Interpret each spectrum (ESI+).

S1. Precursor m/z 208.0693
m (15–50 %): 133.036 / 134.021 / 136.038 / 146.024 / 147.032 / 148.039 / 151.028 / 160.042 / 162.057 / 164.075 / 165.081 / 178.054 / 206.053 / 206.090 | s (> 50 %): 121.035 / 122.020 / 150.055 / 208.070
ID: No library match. No formula scored well. Mass differences fit C2H5NO2 to 133.036. It comes off at 2.5 min.

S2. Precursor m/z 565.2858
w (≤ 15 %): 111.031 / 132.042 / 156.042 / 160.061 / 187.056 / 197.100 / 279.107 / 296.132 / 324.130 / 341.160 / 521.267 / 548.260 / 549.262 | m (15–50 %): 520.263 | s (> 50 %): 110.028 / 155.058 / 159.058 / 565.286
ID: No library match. No formula scored well. Mass differences fit NH3 to 548.260, CH3NO to 520.263. It comes off at 2.9 min.

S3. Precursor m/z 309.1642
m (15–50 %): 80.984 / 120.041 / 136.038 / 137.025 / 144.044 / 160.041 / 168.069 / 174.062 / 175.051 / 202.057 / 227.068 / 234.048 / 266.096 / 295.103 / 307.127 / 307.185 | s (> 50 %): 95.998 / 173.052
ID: Likely calcium adduct ion: CaC10H29N4O2S+. Confidence 0.59. It comes off at 3.1 min.

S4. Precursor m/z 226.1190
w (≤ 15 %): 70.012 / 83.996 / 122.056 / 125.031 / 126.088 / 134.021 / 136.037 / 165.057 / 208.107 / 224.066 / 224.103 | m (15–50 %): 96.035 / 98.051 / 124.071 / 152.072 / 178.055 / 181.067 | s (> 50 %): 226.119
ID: Best ion formula, uncertain: C10H16N3O3+. It comes off at 0.6 min.

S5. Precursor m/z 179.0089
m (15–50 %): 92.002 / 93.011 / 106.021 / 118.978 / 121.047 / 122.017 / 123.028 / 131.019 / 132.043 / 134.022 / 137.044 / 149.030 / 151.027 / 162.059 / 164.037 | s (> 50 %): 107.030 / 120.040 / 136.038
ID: Likely inorganic or metal-containing ion. A better scan would help confirm this. Confidence 0.57. It comes off at 0.4 min.

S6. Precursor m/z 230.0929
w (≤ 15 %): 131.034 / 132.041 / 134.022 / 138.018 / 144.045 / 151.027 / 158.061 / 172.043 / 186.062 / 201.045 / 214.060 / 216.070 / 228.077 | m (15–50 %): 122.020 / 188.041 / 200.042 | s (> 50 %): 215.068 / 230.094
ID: Best ion formula, uncertain: C12H12N3O2+. Confidence 0.57. It comes off at 1.4 min.
Fragment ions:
  144.045 C9H6NO+ loss of C3H6N2O
  214.060 C11H8N3O2+ loss of CH4
  215.068 C11H9N3O2+•
  230.094 precursor

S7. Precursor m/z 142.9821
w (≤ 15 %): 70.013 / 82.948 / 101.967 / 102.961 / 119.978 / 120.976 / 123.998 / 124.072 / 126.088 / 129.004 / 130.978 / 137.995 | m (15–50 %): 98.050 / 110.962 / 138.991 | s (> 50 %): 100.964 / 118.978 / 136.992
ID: Likely inorganic or metal-containing ion. Confidence 0.80. It comes off at 0.4 min.

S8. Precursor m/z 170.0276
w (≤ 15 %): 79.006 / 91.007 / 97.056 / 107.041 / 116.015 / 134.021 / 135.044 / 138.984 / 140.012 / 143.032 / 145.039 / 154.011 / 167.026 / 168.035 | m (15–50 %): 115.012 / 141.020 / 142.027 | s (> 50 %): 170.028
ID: Likely calcium adduct ion: CaC9H8N+. Confidence 0.57. It comes off at 2.7 min.

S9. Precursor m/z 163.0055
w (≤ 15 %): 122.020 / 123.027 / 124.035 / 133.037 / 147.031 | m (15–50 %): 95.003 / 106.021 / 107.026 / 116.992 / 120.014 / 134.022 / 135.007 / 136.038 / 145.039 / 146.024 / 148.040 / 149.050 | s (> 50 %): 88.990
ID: Likely metal adduct ion. Confidence 0.54. It comes off at 1.3 min.

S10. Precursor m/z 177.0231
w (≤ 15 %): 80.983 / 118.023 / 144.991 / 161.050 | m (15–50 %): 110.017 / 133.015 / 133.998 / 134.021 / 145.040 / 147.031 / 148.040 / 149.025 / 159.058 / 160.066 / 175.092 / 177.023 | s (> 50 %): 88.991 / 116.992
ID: Likely calcium adduct ion: CaC5H12NOCl+. Confidence 0.59. It comes off at 2.6 min.

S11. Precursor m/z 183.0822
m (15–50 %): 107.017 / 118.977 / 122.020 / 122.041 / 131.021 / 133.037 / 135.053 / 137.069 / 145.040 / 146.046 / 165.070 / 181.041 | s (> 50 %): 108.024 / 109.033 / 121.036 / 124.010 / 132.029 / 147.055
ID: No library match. No formula scored well. Mass differences fit H2O to 165.070. It comes off at 1.0 min.

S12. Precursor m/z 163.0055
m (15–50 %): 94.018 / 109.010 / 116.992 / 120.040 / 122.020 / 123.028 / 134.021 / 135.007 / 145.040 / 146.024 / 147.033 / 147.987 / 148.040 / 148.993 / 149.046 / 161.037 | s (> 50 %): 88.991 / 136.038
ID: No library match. No formula scored well. It comes off at 0.7 min.

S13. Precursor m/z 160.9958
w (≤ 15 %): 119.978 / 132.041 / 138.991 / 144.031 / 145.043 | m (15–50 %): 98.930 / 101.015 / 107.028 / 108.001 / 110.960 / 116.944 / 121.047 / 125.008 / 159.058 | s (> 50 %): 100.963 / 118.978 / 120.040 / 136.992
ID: Likely inorganic or metal-containing ion. A better scan would help confirm this. Confidence 0.76. It comes off at 0.4 min.

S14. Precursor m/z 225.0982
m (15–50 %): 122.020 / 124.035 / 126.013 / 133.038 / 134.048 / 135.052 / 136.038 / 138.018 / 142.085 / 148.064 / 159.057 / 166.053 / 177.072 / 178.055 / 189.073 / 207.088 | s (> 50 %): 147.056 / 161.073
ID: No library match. No formula scored well. Mass differences fit H2O to 207.088. It comes off at 1.2 min.

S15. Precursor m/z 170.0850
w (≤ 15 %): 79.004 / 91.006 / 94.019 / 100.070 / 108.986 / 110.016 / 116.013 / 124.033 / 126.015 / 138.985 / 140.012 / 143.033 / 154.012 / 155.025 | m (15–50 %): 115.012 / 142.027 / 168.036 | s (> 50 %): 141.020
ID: Likely calcium adduct ion: CaC7H16NO+. Confidence 0.65. It comes off at 2.7 min.

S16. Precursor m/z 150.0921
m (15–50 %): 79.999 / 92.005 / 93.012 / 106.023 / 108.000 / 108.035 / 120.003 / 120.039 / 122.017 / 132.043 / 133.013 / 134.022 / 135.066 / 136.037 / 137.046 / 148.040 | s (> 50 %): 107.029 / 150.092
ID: Best ion formula, uncertain: C9H12NO+. A better scan would help confirm this. Much of the strong signal is not assigned to this ion. It comes off at 1.2 min.

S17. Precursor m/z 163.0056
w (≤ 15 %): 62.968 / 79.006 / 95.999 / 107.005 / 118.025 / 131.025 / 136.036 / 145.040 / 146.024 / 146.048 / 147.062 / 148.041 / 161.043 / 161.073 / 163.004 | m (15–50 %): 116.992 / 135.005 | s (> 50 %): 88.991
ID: Likely metal adduct ion. Confidence 0.52. It comes off at 1.9 min.

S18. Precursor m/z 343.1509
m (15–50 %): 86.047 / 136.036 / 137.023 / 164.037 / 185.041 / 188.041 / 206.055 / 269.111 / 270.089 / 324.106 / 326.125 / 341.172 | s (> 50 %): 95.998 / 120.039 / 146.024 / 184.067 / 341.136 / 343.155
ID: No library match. No formula scored well. Mass differences fit NH3 to 326.125. It comes off at 3.1 min.

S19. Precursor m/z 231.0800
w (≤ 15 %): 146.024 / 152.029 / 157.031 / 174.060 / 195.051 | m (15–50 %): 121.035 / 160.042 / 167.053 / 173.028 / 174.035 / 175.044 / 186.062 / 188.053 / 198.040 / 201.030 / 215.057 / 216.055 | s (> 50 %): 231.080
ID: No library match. No formula scored well. It comes off at 3.2 min.

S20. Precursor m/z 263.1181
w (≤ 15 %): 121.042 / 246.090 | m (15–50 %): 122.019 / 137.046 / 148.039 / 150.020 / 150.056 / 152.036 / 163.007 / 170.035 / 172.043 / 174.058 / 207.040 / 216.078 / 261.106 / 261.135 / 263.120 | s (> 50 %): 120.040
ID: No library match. Ranked ion formulas (unconfirmed): C9H19N4O3S+, score 0.56. Top candidate: [M+H]+ of C9H18N4O3S. If C9H19N4O3S+: peaks explained: 246.090 C9H16N3O3S+, 174.058 C7H12NO2S+, 172.043 C7H10NO2S+, 137.046 C5H5N4O+. Mass differences fit NH3 to 246.090. It comes off at 2.4 min.

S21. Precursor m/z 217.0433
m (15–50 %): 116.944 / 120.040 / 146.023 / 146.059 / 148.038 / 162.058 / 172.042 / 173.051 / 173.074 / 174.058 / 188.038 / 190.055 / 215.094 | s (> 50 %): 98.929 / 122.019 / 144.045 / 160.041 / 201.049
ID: Likely inorganic or metal-containing ion. A better scan would help confirm this. Confidence 0.74. It comes off at 2.2 min.

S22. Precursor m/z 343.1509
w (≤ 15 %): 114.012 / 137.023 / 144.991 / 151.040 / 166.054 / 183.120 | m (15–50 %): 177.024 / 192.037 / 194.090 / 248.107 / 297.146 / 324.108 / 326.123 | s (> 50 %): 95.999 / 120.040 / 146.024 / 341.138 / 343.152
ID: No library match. No formula scored well. Mass differences fit NH3 to 326.123, CH2O2 to 297.146. It comes off at 2.7 min.

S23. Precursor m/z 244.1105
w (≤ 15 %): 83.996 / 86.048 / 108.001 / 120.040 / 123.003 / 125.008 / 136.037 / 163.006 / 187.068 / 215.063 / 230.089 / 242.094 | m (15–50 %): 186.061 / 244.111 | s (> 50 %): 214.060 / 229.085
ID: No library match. Ranked ion formulas (unconfirmed): C13H14N3O2+, score 0.10. It comes off at 2.0 min.

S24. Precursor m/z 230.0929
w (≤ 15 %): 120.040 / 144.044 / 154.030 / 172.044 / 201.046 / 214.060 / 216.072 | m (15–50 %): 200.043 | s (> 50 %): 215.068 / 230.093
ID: Best ion formula, uncertain: C12H12N3O2+. Confidence 0.66. It comes off at 0.8 min.
Fragment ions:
  215.068 C11H9N3O2+•
  230.093 precursor

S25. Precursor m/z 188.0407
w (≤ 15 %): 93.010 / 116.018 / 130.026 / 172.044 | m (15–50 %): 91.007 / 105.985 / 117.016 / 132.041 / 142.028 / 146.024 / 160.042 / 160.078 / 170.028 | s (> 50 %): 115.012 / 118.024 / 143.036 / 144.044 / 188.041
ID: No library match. No formula scored well. It comes off at 0.8 min.

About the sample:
MS platform: impact HD
Preparation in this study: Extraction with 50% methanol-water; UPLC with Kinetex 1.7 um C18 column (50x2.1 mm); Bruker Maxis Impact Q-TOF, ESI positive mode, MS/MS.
Sample: extract: 50% methanol in water; material: ground coffee culture extract; run type: medium control; time: day 4
Title: Paenibacillus and Pseudomonas | coffee culture | MS POS
